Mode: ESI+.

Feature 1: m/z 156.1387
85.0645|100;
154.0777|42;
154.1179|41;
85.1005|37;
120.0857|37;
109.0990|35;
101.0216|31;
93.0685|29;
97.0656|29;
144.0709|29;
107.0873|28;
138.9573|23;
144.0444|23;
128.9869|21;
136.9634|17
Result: Ion formula probably C9H18NO+. Retention 3.8 min.

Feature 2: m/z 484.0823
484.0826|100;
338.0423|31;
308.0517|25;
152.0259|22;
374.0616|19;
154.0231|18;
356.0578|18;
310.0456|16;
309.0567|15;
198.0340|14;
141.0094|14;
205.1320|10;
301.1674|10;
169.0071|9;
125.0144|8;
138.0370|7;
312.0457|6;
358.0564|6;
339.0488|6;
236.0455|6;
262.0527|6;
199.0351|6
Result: [M+H]+ of C21H22ClNO8S; probably O=C(O)C1OC(OC(=O)C(c2ccccc2Cl)N2CCc3sccc3C2)C(O)C(O)C1O or a near isomer. Likely class: Organooxygen compounds. Estimated probability 0.73. Retention 3.9 min.
Annotated peaks: 484.0826 C21H23ClNO8S+ precursor | 374.0616 C19H17ClNO3S+ | 358.0564 C17H12NO8+ | 339.0488 C19H14ClNOS+• | 312.0457 C14H15ClNO3S+ | 310.0456 C18H13ClNS+ | 309.0567 C12H18ClO5S+ | 308.0517 C15H15ClNO2S+ | 301.1674 C18H23NO3+• | 152.0259 C8H7ClN+ | 138.0370 C7H8NS+
Structure candidates for C21H22ClNO8S [M+H]+, most likely first: O=C(O)C1OC(OC(=O)C(c2ccccc2Cl)N2CCc3sccc3C2)C(O)C(O)C1O 0.73 | something else 0.27

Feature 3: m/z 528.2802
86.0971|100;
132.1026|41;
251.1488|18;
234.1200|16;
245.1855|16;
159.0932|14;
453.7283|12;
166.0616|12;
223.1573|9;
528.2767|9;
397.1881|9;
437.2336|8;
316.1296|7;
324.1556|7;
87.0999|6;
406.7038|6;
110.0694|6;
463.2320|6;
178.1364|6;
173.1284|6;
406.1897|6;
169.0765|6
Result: Small ions: 132.1026 C6H14NO2+, 86.0971 C5H12N+. Retention 4.0 min.

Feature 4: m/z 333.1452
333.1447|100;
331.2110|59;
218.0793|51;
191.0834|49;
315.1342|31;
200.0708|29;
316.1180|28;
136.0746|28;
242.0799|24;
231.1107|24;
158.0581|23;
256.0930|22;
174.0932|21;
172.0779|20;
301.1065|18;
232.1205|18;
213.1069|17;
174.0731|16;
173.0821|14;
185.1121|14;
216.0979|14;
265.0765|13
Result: Ion formula C17H21N2O5+; adduct and structure open. This scan alone may not settle the call. Retention 4.0 min.

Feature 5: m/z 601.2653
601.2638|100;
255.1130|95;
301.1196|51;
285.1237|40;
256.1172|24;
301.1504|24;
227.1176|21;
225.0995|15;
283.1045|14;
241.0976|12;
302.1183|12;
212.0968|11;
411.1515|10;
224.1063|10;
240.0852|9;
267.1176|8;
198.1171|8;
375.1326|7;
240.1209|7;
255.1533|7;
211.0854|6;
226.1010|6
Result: C33H37N4O7+; most likely C33H36N4O7 as [M+H]+. No structure assigned. Estimated probability 0.88. Retention 4.0 min.
Annotated peaks: 601.2638 C33H37N4O7+ precursor | 302.1183 C20H16NO2+ | 301.1504 C12H21N4O5+ | 301.1196 C16H17N2O4+ | 285.1237 C16H17N2O3+ | 283.1045 C11H15N4O5+ | 267.1176 C21H15+ | 255.1130 C15H15N2O2+ | 241.0976 C14H13N2O2+ | 227.1176 C14H15N2O+ | 225.0995 C9H13N4O3+ | 224.1063 C13H12N4+•

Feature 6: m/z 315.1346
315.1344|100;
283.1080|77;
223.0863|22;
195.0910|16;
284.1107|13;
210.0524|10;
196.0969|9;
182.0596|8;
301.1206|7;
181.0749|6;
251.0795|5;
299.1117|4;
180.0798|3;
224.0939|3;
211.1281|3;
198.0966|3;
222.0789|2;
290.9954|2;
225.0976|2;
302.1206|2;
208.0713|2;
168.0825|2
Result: C17H19N2O4+; most likely C17H18N2O4 as [M+H]+. No structure assigned. Estimated probability 0.80. Retention 4.0 min.
Annotated peaks: 315.1344 C17H19N2O4+ precursor | 283.1080 C16H15N2O3+ (CH4O lost) | 223.0863 C14H11N2O+ (C3H8O3 lost) | 196.0969 C10H14NO3+ | 182.0596 C12H8NO+
Structure candidates for C17H18N2O4 [M+H]+, most likely first: COC(=O)c1cc(Cc2ccc(N)c(C(=O)OC)c2)ccc1N 0.06 | COC(=O)c1c(C)nc(C)c(C(=O)OC)c1-c1ccc(N)cc1 0.05 | COC(=O)c1c(C)nc(C)c(C(=O)OC)c1-c1cccc(N)c1 0.04 | COC(=O)c1c(C)nc(C)c(C(=O)OC)c1-c1ccccc1N (in silico) 0.04 | something else 0.81

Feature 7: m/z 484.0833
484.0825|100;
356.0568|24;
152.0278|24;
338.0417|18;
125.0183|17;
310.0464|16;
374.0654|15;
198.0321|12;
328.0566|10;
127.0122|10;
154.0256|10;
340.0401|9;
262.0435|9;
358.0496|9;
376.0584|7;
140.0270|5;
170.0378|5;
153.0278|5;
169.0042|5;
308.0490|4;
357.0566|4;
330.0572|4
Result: Ion formula probably C21H23ClNO8S+. Estimated probability 0.89. Retention 4.0 min.
Annotated peaks: 484.0825 C21H23ClNO8S+ precursor | 376.0584 C18H15ClNO6+ | 374.0654 C15H17ClNO8+ | 358.0496 C18H13ClNO5+ | 357.0566 C16H18ClO5S+ | 340.0401 C15H15ClNO4S+ | 330.0572 C14H17ClNO4S+ | 328.0566 C18H15ClNOS+ | 310.0464 C18H13ClNS+ | 308.0490 C18H11ClNO2+ | 198.0321 C9H9ClNO2+ | 170.0378 C8H9ClNO+ | 154.0256 C7H6O4+• | 140.0270 C7H7ClN+ | 125.0183 C4H10ClS+

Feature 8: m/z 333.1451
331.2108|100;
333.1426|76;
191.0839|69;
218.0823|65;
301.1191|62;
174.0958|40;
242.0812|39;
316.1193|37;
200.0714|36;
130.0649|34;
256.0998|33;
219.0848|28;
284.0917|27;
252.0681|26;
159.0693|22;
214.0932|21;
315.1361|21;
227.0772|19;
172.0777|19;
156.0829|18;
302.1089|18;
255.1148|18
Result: Mass differences fit NH3 to 316.1193, CH4O to 301.1191, C3H9NO2 to 242.0812, C8H13NO5 to 130.0649. Small ions: 130.0649 C9H8N+. Retention 4.0 min.

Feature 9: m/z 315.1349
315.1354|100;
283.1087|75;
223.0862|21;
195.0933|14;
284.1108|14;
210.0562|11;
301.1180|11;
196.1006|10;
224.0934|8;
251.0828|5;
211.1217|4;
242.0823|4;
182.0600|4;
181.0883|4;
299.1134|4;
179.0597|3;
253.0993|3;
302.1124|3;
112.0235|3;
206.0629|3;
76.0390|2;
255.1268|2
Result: Ion formula probably C17H19N2O4+. Estimated probability 0.55. Retention 4.0 min.
Annotated peaks: 315.1354 C17H19N2O4+ precursor | 301.1180 C16H17N2O4+ (CH2 lost) | 283.1087 C16H15N2O3+ (CH4O lost) | 251.0828 C15H11N2O2+ (C2H8O2 lost) | 242.0823 C14H12NO3+ (C3H7NO lost) | 223.0862 C14H11N2O+ (C3H8O3 lost) | 210.0562 C13H8NO2+ | 196.1006 C13H12N2+• | 182.0600 C12H8NO+ | 179.0597 C12H7N2+
Structure candidates for C17H18N2O4 [M+H]+, most likely first: COC(=O)c1cc(Cc2ccc(N)c(C(=O)OC)c2)ccc1N 0.08 | COC(=O)c1c(C)nc(C)c(C(=O)OC)c1-c1ccc(N)cc1 0.04 | something else 0.88

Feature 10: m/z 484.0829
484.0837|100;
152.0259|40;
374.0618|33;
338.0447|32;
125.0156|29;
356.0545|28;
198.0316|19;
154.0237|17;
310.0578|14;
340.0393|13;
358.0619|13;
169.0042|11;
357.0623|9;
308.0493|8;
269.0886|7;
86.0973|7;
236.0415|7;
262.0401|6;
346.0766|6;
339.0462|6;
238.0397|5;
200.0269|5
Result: [M+H]+ of C21H22ClNO8S; a weak lead is O=C(O)C1OC(OC(=O)C(c2ccccc2Cl)N2CCc3sccc3C2)C(O)C(O)C1O or something close to it. Estimated probability 0.51. Retention 4.0 min.
Annotated peaks: 484.0837 C21H23ClNO8S+ precursor | 374.0618 C19H17ClNO3S+ | 358.0619 C19H15ClO5+• | 357.0623 C18H13O8+ | 356.0545 C15H15ClNO7+ | 346.0766 C17H16NO5S+ | 340.0393 C18H11ClNO4+ | 338.0447 C15H13ClNO6+ | 308.0493 C18H11ClNO2+ | 269.0886 C16H15NOS+• | 262.0401 C14H11ClO3+• | 238.0397 C12H11ClO3+• | 236.0415 C7H10NO8+ | 200.0269 C12H7ClN+ | 198.0316 C9H9ClNO2+ | 152.0259 C8H7ClN+ | 125.0156 C7H6Cl+ | 86.0973 C5H12N+
Structure candidates for C21H22ClNO8S [M+H]+, most likely first: O=C(O)C1OC(OC(=O)C(c2ccccc2Cl)N2CCc3sccc3C2)C(O)C(O)C1O 0.37 | something else 0.63

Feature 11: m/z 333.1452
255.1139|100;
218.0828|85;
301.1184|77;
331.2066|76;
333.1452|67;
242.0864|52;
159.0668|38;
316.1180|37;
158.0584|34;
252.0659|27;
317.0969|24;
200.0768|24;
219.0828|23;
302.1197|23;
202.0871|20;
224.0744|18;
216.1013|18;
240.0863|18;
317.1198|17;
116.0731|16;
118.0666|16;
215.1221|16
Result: Ion formula C17H21N2O5+; adduct and structure open. This scan alone may not settle the call. Retention 4.0 min.

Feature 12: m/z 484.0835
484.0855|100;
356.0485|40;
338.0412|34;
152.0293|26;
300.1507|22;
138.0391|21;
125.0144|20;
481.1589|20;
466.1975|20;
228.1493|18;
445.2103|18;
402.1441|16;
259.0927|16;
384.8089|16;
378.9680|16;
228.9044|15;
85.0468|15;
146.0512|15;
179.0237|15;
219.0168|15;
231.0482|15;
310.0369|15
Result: [M+H]+ of C21H22ClNO8S; probably O=C(O)C1OC(OC(=O)C(c2ccccc2Cl)N2CCc3sccc3C2)C(O)C(O)C1O or a near isomer. This scan alone may not settle the call. Estimated probability 0.76. Retention 4.0 min.
Annotated peaks: 484.0855 C21H23ClNO8S+ precursor | 356.0485 C16H17ClO5S+• | 338.0412 C19H13ClNOS+ | 300.1507 C19H23ClN+ | 231.0482 C13H11O2S+ | 219.0168 C4H11O8S+ | 152.0293 C5H11ClNS+ | 138.0391 C3H8NO5+
Structure candidates for C21H22ClNO8S [M+H]+, most likely first: O=C(O)C1OC(OC(=O)C(c2ccccc2Cl)N2CCc3sccc3C2)C(O)C(O)C1O 0.76 | something else 0.24

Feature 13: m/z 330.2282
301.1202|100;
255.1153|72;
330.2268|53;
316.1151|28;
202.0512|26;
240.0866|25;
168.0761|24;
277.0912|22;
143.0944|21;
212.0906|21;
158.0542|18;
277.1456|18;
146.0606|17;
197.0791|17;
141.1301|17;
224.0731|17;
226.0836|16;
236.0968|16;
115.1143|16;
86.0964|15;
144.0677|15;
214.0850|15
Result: Ion formula probably C17H32NO5+. This scan alone may not settle the call. Much of the strong signal is not assigned to this ion. Retention 4.1 min.

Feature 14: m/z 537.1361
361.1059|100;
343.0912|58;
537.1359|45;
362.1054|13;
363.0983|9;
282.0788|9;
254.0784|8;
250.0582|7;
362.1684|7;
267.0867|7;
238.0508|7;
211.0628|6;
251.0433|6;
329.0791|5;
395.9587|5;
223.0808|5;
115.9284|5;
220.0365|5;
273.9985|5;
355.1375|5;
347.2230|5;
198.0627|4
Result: Ion formula probably C23H25N2O13+. Retention 4.1 min.

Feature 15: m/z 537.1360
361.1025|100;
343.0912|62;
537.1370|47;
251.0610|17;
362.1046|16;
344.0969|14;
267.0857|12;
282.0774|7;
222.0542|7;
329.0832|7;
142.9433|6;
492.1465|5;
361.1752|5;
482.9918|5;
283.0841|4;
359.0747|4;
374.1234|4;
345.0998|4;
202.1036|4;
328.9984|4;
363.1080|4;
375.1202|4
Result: C23H25N2O13+; most likely C23H24N2O13 as [M+H]+. No structure assigned. Likely class: Organooxygen compounds. Estimated probability 0.89. Retention 4.1 min.
Annotated peaks: 537.1370 C23H25N2O13+ precursor | 375.1202 C18H19N2O7+ | 374.1234 C19H20NO7+ | 361.1025 C17H17N2O7+ | 343.0912 C14H17NO9+• | 329.0832 C9H17N2O11+ | 282.0774 C16H12NO4+ | 267.0857 C13H15O6+
Structure candidates for C23H24N2O13 [M+H]+, most likely first: COC(=O)c1c(C)nc(COC2OC(C(=O)O)C(O)C(O)C2O)c(C(=O)OC)c1-c1ccccc1[N+](=O)[O-] (in silico) 0.11 | something else 0.89

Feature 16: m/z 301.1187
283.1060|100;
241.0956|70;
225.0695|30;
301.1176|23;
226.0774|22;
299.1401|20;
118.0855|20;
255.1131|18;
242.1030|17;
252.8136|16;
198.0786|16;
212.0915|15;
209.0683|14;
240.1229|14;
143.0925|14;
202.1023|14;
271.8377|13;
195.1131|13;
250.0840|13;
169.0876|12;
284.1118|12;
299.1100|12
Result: Ion formula C16H17N2O4+; adduct and structure open. Retention 4.1 min.

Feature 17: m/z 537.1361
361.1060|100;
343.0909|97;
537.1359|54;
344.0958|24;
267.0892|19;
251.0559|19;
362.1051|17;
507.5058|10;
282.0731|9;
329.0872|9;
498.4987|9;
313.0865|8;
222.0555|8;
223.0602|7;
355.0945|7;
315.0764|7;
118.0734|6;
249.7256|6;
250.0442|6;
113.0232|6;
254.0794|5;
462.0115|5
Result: C23H25N2O13+; most likely C23H24N2O13 as [M+H]+. No structure assigned. Retention 4.1 min.

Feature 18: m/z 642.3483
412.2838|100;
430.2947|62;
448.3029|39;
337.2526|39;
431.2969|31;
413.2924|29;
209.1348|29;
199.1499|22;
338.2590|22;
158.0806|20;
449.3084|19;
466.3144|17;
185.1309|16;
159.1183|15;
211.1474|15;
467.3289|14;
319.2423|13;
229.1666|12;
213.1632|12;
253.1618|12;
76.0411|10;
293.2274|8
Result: [M+H]+ of C32H51NO12; a weak lead is CC(CCC(=O)NCC(=O)O)C1CCC2C3C(O)CC4CC(OC5OC(C(=O)O)C(O)C(O)C5O)CCC4(C)C3CC(O)C12C or something close to it. Likely class: Steroids and steroid derivatives. Estimated probability 0.52. Retention 4.2 min.
Annotated peaks: 430.2947 C26H40NO4+ | 412.2838 C26H38NO3+ | 337.2526 C24H33O+ | 319.2423 C24H31+ | 293.2274 C22H29+ | 213.1632 C16H21+ | 158.0806 C7H12NO3+
Structure candidates for C32H51NO12 [M+H]+, most likely first: CC(CCC(=O)NCC(=O)O)C1CCC2C3C(O)CC4CC(OC5OC(C(=O)O)C(O)C(O)C5O)CCC4(C)C3CC(O)C12C 0.41 | CC(CCC(=O)NCC(=O)O)C1CCC2C3C(O)CC4CC(O)CCC4(C)C3CC(OC3OC(C(=O)O)C(O)C(O)C3O)C12C (in silico) 0.04 | CC(CCC(=O)NCC(=O)O)C1CCC2C3CCC4CC(OC5OC(C(=O)O)C(O)C(O)C5O)CC(O)C4(C)C3CC(O)C12C 0.04 | something else 0.51

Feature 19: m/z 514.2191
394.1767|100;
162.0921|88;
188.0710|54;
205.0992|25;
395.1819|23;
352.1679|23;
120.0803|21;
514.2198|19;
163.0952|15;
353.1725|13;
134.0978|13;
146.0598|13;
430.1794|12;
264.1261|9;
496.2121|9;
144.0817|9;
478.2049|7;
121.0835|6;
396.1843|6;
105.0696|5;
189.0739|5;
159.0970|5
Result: C26H32N3O8+; most likely C26H31N3O8 as [M+H]+. No structure assigned. Estimated probability 0.80. Retention 4.2 min.
Annotated peaks: 514.2198 C26H32N3O8+ precursor | 394.1767 C22H24N3O4+ | 353.1725 C17H25N2O6+ | 188.0710 C11H10NO2+ | 162.0921 C10H12NO+ | 146.0598 C9H8NO+ | 144.0817 C10H10N+ | 120.0803 C8H10N+ | 105.0696 C8H9+
Structure candidates for C26H31N3O8 [M+H]+, most likely first: O=C(O)C(Cc1c[nH]c2ccccc12)NC(=O)C(Cc1ccccc1)NC1OC(CO)C(O)C(O)C1O (in silico) 0.17 | something else 0.83

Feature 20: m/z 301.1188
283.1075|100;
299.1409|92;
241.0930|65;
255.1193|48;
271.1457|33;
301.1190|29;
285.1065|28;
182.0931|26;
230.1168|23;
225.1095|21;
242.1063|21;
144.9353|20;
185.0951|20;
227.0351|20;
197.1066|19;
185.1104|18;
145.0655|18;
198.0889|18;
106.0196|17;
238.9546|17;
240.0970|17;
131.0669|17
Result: Ion formula C16H17N2O4+; adduct and structure open. Much of the strong signal is not assigned to this ion. Retention 4.2 min.

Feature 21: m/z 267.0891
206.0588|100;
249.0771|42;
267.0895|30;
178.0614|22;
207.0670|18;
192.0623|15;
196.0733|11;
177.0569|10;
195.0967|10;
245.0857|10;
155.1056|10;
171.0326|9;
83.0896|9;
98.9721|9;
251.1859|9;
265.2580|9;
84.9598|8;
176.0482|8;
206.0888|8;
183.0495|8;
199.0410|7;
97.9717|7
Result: Mass differences fit C2H4O2 to 207.0670. Candidate ion formulas, none certain: C14H11N4O2+ 0.09. Retention 4.3 min.

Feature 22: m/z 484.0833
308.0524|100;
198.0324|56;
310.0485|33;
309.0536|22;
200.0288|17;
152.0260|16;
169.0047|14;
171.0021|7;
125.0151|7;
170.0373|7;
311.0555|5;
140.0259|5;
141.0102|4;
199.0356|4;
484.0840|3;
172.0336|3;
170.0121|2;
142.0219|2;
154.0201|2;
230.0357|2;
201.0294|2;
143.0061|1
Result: [M+H]+ of C21H22ClNO8S; a weak lead is O=C(O)C1OC(OC(=O)C(c2ccccc2Cl)N2CCc3sccc3C2)C(O)C(O)C1O or something close to it. Likely class: Organooxygen compounds. Estimated probability 0.53. Retention 4.3 min.
Annotated peaks: 484.0840 C21H23ClNO8S+ precursor | 310.0485 C14H13ClNO5+ | 308.0524 C15H15ClNO2S+ | 200.0288 C12H8OS+• | 198.0324 C9H9ClNO2+ | 170.0373 C8H9ClNO+ | 169.0047 C8H6ClO2+ | 152.0260 C8H7ClN+ | 141.0102 C7H6ClO+ | 140.0259 C7H7ClN+ | 125.0151 C7H6Cl+
Structure candidates for C21H22ClNO8S [M+H]+, most likely first: O=C(O)C1OC(OC(=O)C(c2ccccc2Cl)N2CCc3sccc3C2)C(O)C(O)C1O 0.44 | something else 0.56

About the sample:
Species: Homo sapiens
Acquired on: maXis 4G
Preparation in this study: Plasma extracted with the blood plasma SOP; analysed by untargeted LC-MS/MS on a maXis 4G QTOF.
Material: blood plasma
Clinical group: healthy
Dataset: Nobel twin study blood plasma
